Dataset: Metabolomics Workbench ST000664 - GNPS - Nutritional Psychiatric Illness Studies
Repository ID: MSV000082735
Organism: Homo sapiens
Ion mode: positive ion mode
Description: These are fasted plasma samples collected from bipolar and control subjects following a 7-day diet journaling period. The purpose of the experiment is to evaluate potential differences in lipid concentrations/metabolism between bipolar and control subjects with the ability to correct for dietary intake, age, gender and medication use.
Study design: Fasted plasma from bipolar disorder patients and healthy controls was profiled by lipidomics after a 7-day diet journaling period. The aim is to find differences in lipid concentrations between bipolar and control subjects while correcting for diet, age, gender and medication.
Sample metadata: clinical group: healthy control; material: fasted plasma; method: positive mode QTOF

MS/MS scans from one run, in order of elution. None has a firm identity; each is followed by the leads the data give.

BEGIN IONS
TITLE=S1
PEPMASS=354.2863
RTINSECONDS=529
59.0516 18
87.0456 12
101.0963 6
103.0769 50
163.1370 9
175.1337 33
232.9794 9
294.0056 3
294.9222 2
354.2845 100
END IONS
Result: Ion formula probably C17H40NO6+. This scan alone may not settle the call.

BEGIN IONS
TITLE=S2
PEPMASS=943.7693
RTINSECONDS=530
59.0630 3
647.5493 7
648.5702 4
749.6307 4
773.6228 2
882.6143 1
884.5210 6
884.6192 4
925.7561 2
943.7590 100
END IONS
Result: Ion formula probably C57H103N2O8+. This ion alone may not settle the call.
Assigned peaks: 925.7561 C57H101N2O7+ (H2O lost); 773.6228 C47H83NO7+•; 749.6307 C46H85O7+; 648.5702 C44H74NO2+; 647.5493 C37H75O8+

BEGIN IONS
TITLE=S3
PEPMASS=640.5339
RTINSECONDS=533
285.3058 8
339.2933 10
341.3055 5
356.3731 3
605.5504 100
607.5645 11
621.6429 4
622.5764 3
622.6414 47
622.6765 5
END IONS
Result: Reads as inorganic or metal-containing ion.
